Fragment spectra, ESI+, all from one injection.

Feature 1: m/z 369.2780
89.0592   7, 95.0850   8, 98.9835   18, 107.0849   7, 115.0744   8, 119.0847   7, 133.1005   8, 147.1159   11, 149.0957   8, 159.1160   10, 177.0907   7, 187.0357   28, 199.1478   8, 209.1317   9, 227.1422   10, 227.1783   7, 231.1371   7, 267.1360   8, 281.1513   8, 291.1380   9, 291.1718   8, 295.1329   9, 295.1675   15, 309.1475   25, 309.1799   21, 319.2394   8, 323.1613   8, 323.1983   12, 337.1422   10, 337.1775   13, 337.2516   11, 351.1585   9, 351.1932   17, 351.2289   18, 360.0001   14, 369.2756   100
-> The ion is C25H37O2+. A better scan would help confirm this. It comes off at 8.9 min.

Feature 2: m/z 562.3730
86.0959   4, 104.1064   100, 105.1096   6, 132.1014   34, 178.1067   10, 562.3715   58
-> [M+H]+ of C32H51NO7; a weak lead is LDGCC 22:6, CCC=CCC=CCC=CCC=CCC=CCC=CCCC(=O)OCC(O)COC(OCC[N+](C)(C)C)C(=O)[O-] or something close to it. (p = 0.65). It comes off at 8.9 min.
Chance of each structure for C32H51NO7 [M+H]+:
LDGCC 22:6, CCC=CCC=CCC=CCC=CCC=CCC=CCCC(=O)OCC(O)COC(OCC[N+](C)(C)C)C(=O)[O-]: 0.65
CCC=CCC=CCC=CCC=CCC=CCC=CCCC(=O)OC(CO)COC(OCC[N+](C)(C)C)C(=O)[O-] (in silico): 0.03
none of these: 0.32
Peak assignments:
562.3715 precursor
178.1067 C7H16NO4+
132.1014 C6H14NO2+
104.1064 C5H14NO+

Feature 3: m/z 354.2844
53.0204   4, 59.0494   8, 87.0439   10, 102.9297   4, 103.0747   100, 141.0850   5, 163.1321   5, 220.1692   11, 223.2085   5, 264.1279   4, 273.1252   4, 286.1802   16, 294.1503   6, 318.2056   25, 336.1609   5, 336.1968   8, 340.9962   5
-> Ion C17H40NO6+, likely [M+NH4]+ of C17H36O6; structure open. A better scan would help confirm this. (p = 0.88). It comes off at 8.9 min.
Chance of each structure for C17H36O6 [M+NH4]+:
CCCCOCCOCCOCOCCOCCOCCCC: 0.38
none of these: 0.62
Peak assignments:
163.1321 C8H19O3+
103.0747 C5H11O2+
87.0439 C4H7O2+
59.0494 C3H7O+

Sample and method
Source given for the study: environmental samples
Mass spectrometer: LTQ Orbitrap Elite
Material: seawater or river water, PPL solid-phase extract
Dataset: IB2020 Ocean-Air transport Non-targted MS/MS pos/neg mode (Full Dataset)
